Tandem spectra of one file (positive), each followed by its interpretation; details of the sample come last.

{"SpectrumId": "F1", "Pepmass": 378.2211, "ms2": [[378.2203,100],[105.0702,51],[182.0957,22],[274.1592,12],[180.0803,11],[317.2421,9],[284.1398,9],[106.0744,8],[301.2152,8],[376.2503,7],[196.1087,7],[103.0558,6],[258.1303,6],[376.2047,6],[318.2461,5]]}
Tentatively 4-(1-phenylethyl)-N-[4-(1-phenylethyl)phenyl]aniline, CC(c1ccccc1)c1ccc(Nc2ccc(C(C)c3ccccc3)cc2)cc1 (C28H27N, [M+H]+). This scan alone may not settle the call. Confidence 0.60. Observed at 540 s.
Candidates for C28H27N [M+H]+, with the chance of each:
4-(1-phenylethyl)-N-[4-(1-phenylethyl)phenyl]aniline, CC(c1ccccc1)c1ccc(Nc2ccc(C(C)c3ccccc3)cc2)cc1: 0.60
other: 0.40

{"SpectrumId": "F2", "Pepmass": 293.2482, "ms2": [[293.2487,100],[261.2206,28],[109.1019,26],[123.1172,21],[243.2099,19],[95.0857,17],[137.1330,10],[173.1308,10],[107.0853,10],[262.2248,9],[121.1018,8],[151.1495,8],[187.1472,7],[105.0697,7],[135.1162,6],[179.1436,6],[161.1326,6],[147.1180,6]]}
Mass differences fit CH4O to 261.2206. Main product ions: 261.2206 C18H29O+, 243.2099 C18H27+, 137.1330 C10H17+, 123.1172 C9H15+, 109.1019 C8H13+, 95.0857 C7H11+. A weak lead: FA 18:3 methyl ester, C19H32O2, [M+H]+. Confidence 0.56. Observed at 543 s.

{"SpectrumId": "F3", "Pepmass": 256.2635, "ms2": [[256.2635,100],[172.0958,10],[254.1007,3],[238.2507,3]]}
Tentative composition C16H34NO+. Observed at 553 s.

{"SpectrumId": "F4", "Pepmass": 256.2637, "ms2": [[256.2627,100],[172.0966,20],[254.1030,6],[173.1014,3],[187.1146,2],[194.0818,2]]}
Tentative composition C16H34NO+. Observed at 554 s.

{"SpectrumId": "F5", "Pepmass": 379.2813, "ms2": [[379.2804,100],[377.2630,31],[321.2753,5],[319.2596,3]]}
Mass differences fit C2H4O2 to 319.2596. Composition C21H40NaO4+; not identified further. This scan alone may not settle the call. Observed at 557 s.

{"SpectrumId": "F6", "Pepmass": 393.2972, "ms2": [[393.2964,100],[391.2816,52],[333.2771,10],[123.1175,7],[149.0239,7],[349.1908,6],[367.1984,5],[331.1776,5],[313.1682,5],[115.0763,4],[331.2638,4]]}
Mass differences fit C2H4O2 to 333.2771. By mass alone: 123.1175 C9H15+, 115.0763 C6H11O2+. Formula candidates: C22H42NaO4+ (68% of fragment height). Observed at 562 s.

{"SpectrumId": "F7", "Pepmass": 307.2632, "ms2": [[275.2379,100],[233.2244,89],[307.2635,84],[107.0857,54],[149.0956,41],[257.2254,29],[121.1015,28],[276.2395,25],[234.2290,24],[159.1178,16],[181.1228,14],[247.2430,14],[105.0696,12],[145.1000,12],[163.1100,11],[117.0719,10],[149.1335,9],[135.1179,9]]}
Mass differences fit CH4O to 275.2379, C2H4O2 to 247.2430. A weak lead: FA 19:3 methyl ester, C20H34O2, [M+H]+. Confidence 0.50. Observed at 564 s.

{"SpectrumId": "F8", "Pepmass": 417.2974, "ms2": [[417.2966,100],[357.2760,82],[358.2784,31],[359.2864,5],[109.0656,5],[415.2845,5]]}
Mass differences fit C2H4O2 to 357.2760. Fragment formulas: 357.2760 C22H38NaO2+, 109.0656 C7H9O+. Tentative composition C24H42NaO4+. Likely class: Prenol lipids. Confidence 0.81. Observed at 566 s.

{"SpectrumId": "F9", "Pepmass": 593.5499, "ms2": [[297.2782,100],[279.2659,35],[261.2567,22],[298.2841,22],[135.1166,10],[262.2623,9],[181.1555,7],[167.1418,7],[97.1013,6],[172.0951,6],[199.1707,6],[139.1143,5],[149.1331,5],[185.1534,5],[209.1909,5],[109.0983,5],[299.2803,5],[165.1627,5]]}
Possibly a dimer of the ion at 297.2782. By mass alone: 149.1331 C11H17+, 135.1166 C10H15+, 97.1013 C7H13+. Observed at 571 s.

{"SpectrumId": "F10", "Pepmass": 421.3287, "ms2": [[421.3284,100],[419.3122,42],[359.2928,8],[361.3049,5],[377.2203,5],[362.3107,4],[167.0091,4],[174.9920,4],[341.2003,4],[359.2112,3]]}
Tentative composition C24H46NaO4+. Observed at 612 s.

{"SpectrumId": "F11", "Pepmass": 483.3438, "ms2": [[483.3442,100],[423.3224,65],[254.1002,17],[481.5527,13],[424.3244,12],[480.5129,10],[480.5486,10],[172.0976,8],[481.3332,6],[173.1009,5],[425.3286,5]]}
Mass differences fit C2H4O2 to 423.3224. By mass alone: 172.0976 C8H14NO3+. Observed at 615 s.

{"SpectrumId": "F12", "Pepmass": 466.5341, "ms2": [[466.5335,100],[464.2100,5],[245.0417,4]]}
Composition C32H68N+; not identified further. This scan alone may not settle the call. Observed at 623 s.

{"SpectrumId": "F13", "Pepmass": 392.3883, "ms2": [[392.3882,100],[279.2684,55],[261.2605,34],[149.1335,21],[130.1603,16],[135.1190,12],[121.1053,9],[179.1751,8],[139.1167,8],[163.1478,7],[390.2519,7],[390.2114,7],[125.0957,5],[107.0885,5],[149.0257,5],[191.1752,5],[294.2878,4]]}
Tentative composition C26H50NO+. This scan alone may not settle the call. Observed at 649 s.

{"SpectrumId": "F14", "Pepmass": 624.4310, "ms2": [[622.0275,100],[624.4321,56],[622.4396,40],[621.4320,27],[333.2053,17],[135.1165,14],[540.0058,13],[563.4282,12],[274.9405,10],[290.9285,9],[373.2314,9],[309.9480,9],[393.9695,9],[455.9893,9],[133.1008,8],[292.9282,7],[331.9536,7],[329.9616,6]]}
By mass alone: 135.1165 C10H15+, 133.1008 C10H13+. Observed at 653 s.

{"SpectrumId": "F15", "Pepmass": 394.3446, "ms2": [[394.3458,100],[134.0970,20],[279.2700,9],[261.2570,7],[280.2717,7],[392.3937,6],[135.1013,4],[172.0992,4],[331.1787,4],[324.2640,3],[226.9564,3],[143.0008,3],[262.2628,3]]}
Composition C28H44N+; not identified further. This scan alone may not settle the call. Observed at 658 s.

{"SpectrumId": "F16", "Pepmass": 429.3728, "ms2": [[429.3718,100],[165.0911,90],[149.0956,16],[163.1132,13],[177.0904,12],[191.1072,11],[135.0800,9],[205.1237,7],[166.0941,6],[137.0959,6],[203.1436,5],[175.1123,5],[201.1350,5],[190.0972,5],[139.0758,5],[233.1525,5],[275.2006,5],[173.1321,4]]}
Peaks explained: 177.0904 C11H13O2+, 165.0911 C10H13O2+, 149.0956 C10H13O+. Tentative composition C29H49O2+. Confidence 0.84. Observed at 669 s.
Candidates, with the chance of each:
C=C(C)CCCC(C)CCCC(C)CCCC1(C)CCc2c(C)c(O)c(C)c(C)c2O1 as [M+H]+: 0.19
Tocopherylquinone, CC1=C(C)C(=O)C(CCC(C)(O)CCCC(C)CCCC(C)CCCC(C)C)=C(C)C1=O as [M+H-H2O]+: 0.06
Cc1c(O)c(C)c2c(c1CO)OC(C)(CCCC(C)CCCC(C)CCCC(C)C)CC2 as [M+H-H2O]+: 0.05
other: 0.70

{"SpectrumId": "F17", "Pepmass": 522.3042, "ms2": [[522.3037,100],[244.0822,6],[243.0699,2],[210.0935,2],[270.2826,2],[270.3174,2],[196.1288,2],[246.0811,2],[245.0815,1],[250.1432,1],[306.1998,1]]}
Tentative composition C26H45NNaO8+. This scan alone may not settle the call. Confidence 0.72. Observed at 670 s.

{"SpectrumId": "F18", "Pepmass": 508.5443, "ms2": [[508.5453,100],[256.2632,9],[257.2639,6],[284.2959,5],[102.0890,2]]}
Likely formula C34H69NO ([M+H]+, ion C34H70NO+). Confidence 0.81. Observed at 691 s.
Candidates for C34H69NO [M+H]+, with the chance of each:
N-octadecylhexadecanamide, CCCCCCCCCCCCCCCCCCNC(=O)CCCCCCCCCCCCCCC: 0.43
N-hexadecyloctadecanamide, CCCCCCCCCCCCCCCCCC(=O)NCCCCCCCCCCCCCCCC: 0.14
other: 0.43

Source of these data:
Species: Cyanobacteria
Acquired on: maXis
Study design: A library of fractions from cyanobacterial collections was profiled by LC-MS/MS for natural product discovery on plates 32, 33 and 34. Runs are fractions of different collections plus solvent blanks; no experimental groups are compared.
Study: Cyanobacteria Plate 32 33 34
Keywords: cyanobacterial extracts
